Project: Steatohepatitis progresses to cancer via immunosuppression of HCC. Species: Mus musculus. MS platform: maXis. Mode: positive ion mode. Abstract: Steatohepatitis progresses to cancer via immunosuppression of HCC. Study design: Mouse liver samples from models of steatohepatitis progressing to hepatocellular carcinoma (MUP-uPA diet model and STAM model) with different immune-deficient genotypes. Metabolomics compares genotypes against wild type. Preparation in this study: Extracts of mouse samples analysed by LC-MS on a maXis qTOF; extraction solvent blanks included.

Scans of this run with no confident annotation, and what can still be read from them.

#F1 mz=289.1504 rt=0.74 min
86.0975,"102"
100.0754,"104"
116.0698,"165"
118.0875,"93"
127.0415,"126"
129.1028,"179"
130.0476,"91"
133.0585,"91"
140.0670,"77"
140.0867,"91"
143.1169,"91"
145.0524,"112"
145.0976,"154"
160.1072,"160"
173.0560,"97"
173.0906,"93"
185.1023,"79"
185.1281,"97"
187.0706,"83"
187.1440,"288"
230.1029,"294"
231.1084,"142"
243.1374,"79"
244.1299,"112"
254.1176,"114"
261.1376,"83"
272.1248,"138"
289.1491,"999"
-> Tentative composition C11H21N4O5+. A better scan would help confirm this.
Fragment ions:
- 86.0975 C5H12N+
- 100.0754 C5H10NO+
- 116.0698 C5H10NO2+
- 127.0415 C9H5N+•
- 129.1028 C6H13N2O+
- 143.1169 C7H15N2O+
- 145.0524 C9H7NO+•
- 145.0976 C6H13N2O2+
- 160.1072 C6H14N3O2+
- 173.0560 C6H9N2O4+
- 185.1023 C7H13N4O2+
- 185.1281 C9H17N2O2+
- 187.0706 C7H11N2O4+
- 187.1440 C9H19N2O2+
- 230.1029 C10H16NO5+ (loss of CH5N3)
- 244.1299 C10H18N3O4+ (loss of CH3NO)
- 272.1248 C11H18N3O5+ (loss of NH3)
- 289.1491 C11H21N4O5+ (precursor)

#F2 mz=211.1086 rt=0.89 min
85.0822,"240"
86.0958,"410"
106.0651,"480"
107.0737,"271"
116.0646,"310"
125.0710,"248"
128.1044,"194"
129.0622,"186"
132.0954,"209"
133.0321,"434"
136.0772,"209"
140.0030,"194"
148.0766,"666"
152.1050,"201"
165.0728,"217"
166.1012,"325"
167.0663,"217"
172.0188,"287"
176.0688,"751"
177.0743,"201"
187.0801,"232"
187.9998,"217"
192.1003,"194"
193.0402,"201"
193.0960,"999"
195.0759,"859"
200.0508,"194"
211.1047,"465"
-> Tentative composition C10H15N2O3+.

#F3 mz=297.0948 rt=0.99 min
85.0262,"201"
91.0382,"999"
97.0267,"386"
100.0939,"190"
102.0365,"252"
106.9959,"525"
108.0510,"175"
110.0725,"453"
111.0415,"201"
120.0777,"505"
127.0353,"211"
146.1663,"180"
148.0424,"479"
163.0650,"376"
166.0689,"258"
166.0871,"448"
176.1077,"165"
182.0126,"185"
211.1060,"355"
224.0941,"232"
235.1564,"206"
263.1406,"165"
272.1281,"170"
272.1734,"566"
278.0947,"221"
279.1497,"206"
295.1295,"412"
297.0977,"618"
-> Small ions: 91.0382 C3H7O3+.

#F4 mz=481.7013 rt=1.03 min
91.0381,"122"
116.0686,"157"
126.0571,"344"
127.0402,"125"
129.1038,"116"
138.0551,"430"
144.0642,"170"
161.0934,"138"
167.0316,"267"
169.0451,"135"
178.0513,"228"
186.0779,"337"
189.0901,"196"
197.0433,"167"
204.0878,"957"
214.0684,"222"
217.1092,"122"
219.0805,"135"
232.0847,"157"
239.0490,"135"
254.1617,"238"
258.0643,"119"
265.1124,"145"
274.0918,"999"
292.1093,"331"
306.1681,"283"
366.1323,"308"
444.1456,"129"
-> Small ions: 91.0381 C3H7O3+.

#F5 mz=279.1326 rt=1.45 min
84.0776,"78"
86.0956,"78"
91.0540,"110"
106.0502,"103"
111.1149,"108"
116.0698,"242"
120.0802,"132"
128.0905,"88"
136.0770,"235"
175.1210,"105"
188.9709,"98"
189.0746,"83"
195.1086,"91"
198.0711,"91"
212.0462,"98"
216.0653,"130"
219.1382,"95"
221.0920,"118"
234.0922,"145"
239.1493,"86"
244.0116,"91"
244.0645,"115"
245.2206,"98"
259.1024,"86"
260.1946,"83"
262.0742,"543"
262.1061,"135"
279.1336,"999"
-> Tentative composition C14H19N2O4+. A better scan would help confirm this.

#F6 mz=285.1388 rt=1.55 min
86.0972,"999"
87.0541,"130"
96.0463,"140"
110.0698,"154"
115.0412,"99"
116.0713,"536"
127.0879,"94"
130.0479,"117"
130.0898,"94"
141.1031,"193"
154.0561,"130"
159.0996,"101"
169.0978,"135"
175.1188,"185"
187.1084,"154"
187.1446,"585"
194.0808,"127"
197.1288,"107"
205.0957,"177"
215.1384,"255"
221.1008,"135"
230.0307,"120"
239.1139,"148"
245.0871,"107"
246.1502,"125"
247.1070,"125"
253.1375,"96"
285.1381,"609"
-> Small ions: 141.1031 C7H13N2O+, 116.0713 C5H10NO2+, 86.0972 C5H12N+. Possible markers: 86.0972 (leucine or isoleucine immonium).

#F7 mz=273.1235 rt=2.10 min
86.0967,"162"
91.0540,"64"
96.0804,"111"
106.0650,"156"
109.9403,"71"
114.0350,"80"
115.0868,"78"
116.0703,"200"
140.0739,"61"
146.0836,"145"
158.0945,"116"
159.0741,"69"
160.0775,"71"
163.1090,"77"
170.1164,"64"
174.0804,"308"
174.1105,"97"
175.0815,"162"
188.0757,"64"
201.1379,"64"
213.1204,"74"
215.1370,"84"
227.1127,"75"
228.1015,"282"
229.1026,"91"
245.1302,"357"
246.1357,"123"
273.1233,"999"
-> Ion C15H17N2O3+, likely [M+H]+ of C15H16N2O3; structure open.

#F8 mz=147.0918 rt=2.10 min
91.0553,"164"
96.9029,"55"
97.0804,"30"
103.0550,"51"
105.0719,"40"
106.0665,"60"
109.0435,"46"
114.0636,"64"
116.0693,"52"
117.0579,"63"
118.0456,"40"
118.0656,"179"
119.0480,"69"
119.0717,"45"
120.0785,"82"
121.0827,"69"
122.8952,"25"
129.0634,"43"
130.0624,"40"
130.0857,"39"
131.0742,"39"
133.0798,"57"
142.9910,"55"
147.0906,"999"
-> Composition C9H11N2+; not identified further.

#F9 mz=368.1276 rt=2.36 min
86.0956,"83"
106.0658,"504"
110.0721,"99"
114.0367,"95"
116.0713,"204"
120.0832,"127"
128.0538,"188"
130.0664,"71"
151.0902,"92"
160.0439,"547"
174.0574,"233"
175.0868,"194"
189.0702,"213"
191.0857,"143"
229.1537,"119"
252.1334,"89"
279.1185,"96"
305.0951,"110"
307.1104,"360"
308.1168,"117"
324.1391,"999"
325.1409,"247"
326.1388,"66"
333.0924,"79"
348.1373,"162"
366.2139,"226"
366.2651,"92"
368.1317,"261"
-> [M+H]+ of C16H21N3O5S; a weak lead is CC1(C)SC(C(NC(=O)C(N)c2ccccc2)C(=O)O)NC1C(=O)O or something close to it.
Fragment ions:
- 86.0956 C5H12N+
- 106.0658 C7H8N+
- 110.0721 C5H8N3+
- 114.0367 C5H8NS+
- 116.0713 C5H10NO2+
- 120.0832 C5H14NS+
- 128.0538 C6H10NS+
- 151.0902 C5H15N2OS+
- 160.0439 C6H10NO2S+
- 174.0574 C7H12NO2S+
- 175.0868 C10H11N2O+
- 252.1334 C12H18N3O3+
- 305.0951 C15H17N2O3S+ (loss of CH5NO2)
- 307.1104 C15H19N2O3S+ (loss of CH3NO2)
- 324.1391 C15H22N3O3S+ (loss of CO2)
- 333.0924 C16H17N2O4S+ (loss of H2O + NH3)
- 368.1317 C16H22N3O5S+ (precursor)
Structure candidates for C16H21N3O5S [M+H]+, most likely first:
- CC1(C)SC(C(NC(=O)C(N)c2ccccc2)C(=O)O)NC1C(=O)O 0.41
- not listed 0.59

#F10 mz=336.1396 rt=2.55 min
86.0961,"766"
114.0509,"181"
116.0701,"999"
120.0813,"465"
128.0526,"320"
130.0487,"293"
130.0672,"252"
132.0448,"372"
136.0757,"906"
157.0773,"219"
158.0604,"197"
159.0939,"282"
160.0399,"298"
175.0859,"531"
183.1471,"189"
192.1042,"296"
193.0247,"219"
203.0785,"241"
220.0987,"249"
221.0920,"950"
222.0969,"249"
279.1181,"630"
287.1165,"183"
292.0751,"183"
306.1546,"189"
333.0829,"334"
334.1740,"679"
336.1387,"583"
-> Small ions: 120.0813 C8H10N+, 116.0701 C5H10NO2+, 86.0961 C5H12N+. Possible markers: 120.0813 (phenylalanine immonium), 86.0961 (leucine or isoleucine immonium).

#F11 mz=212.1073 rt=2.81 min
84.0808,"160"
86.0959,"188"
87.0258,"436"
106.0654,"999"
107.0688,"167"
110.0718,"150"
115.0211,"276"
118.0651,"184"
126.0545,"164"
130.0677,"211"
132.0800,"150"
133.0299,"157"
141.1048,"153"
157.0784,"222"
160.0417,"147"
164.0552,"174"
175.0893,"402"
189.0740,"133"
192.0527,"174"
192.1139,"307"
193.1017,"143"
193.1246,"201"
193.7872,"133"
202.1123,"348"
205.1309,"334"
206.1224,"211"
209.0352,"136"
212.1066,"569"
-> Small ions: 118.0651 C8H8N+, 106.0654 C7H8N+, 86.0959 C5H12N+. Possible markers: 86.0959 (leucine or isoleucine immonium).

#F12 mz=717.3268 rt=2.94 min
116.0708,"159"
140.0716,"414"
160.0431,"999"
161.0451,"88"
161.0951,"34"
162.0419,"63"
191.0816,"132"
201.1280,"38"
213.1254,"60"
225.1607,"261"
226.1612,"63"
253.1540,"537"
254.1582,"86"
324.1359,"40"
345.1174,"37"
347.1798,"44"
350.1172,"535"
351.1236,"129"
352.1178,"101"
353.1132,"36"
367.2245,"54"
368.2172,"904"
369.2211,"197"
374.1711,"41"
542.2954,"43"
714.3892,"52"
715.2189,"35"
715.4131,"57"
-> Small ions: 140.0716 C7H10NO2+, 116.0708 C5H10NO2+.

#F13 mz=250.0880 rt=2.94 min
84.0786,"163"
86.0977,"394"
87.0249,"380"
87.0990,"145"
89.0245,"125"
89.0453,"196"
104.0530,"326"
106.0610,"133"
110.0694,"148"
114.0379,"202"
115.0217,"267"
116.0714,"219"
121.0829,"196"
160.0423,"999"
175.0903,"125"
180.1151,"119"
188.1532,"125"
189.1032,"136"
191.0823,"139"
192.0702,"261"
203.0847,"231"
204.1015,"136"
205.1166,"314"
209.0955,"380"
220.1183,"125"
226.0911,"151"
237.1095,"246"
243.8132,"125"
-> Small ions: 116.0714 C5H10NO2+.

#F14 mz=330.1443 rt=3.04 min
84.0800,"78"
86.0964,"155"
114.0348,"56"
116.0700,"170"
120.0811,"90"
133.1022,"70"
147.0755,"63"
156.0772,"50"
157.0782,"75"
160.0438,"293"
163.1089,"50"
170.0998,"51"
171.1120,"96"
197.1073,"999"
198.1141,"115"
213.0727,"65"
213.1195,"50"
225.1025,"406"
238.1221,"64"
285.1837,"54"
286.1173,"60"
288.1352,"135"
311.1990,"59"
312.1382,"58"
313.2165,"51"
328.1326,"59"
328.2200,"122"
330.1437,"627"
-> Ion C17H20N3O4+, likely [M+H]+ of C17H19N3O4; structure open.
Fragment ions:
- 84.0800 C5H10N+
- 86.0964 C5H12N+
- 116.0700 C5H10NO2+
- 120.0811 C8H10N+
- 133.1022 C10H13+
- 147.0755 C5H11N2O3+
- 156.0772 C6H10N3O2+
- 171.1120 C8H15N2O2+
- 197.1073 C13H13N2+
- 198.1141 C13H14N2+•
- 225.1025 C14H13N2O+
- 238.1221 C16H16NO+ (loss of CH4N2O3)
- 286.1173 C15H16N3O3+ (loss of C2H4O)
- 288.1352 C15H18N3O3+ (loss of C2H2O)
- 330.1437 C17H20N3O4+ (precursor)

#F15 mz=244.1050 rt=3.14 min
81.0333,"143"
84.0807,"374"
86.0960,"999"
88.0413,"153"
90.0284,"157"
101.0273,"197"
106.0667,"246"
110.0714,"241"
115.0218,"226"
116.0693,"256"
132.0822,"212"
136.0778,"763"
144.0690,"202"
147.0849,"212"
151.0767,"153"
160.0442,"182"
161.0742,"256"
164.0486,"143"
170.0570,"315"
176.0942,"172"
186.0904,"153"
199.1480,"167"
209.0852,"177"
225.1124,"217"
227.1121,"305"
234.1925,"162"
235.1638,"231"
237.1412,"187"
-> Small ions: 86.0960 C5H12N+, 84.0807 C5H10N+. Possible markers: 86.0960 (leucine or isoleucine immonium), 84.0807 (lysine or pipecolate immonium).

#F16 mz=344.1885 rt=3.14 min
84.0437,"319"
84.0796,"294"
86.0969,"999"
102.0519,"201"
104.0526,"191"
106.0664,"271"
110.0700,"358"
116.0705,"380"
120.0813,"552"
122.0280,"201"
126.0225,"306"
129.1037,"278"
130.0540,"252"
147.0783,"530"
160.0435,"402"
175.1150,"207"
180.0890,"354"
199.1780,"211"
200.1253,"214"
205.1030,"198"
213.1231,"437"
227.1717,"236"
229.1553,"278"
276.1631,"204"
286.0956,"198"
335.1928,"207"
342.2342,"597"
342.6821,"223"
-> Small ions: 120.0813 C8H10N+, 116.0705 C5H10NO2+, 86.0969 C5H12N+. Possible markers: 120.0813 (phenylalanine immonium), 86.0969 (leucine or isoleucine immonium).

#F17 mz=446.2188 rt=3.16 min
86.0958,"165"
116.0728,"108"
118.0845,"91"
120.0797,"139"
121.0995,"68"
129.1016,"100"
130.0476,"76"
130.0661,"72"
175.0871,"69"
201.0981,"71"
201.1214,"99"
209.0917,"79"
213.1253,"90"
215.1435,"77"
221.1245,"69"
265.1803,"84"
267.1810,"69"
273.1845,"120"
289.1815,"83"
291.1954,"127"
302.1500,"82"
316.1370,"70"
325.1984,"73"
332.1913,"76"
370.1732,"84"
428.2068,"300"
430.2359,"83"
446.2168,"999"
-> Precursor loses H2O to 428.2068. Small ions: 130.0661 C9H8N+, 86.0958 C5H12N+. Possible markers: 130.0661 (indole methylene), 86.0958 (leucine or isoleucine immonium).

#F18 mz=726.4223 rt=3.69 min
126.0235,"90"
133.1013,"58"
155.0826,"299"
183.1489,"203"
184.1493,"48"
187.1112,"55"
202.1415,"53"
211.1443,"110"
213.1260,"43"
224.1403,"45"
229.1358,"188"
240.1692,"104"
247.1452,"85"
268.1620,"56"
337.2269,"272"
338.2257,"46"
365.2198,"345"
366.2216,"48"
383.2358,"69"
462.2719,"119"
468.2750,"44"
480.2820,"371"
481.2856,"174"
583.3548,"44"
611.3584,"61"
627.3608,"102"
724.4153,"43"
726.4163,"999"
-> Small ions: 133.1013 C10H13+.

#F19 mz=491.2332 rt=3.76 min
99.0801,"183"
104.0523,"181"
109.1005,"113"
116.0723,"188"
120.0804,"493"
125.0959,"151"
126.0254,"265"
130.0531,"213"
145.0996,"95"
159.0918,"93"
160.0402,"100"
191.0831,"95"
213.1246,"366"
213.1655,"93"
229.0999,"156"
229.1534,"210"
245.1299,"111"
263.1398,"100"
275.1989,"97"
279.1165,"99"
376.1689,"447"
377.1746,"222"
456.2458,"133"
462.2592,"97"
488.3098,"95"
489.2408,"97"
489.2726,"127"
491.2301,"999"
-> Small ions: 159.0918 C10H11N2+, 120.0804 C8H10N+. Possible markers: 159.0918 (tryptophan immonium), 120.0804 (phenylalanine immonium).
